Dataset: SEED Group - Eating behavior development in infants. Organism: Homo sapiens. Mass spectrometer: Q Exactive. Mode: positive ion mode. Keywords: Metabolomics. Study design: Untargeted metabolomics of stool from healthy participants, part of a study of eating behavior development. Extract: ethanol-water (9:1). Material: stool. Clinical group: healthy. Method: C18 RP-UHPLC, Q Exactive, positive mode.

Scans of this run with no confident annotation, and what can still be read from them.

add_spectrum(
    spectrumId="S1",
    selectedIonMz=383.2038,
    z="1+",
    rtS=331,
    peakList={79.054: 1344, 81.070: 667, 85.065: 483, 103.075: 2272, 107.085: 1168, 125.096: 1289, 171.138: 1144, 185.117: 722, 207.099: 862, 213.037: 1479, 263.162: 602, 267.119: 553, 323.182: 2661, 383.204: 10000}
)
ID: Mass differences fit C2H4O2 to 323.182. Ion C18H32NaO7+, likely [M+Na]+ of C18H32O7; structure open.

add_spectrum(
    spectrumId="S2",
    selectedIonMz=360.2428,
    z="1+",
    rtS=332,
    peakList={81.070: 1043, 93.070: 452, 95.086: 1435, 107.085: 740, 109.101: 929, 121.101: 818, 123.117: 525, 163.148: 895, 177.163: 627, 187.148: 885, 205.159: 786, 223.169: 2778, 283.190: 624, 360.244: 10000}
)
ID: Low-mass fragments fit 163.148 C12H19+, 121.101 C9H13+, 109.101 C8H13+, 95.086 C7H11+, 81.070 C6H9+.

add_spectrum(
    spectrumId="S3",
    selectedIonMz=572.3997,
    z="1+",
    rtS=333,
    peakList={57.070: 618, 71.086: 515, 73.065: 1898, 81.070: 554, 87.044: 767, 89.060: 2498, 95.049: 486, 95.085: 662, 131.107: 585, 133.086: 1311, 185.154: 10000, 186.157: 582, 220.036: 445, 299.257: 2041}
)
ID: [M+NH4]+ of C27H54O11; best candidate, uncertain: CCCCCCCCC(=O)OCCOCCOCCOCCOCCOCCOCCOCCOCCO.
Chance of each structure for C27H54O11 [M+NH4]+: 63% CCCCCCCCC(=O)OCCOCCOCCOCCOCCOCCOCCOCCOCCO; 37% not listed
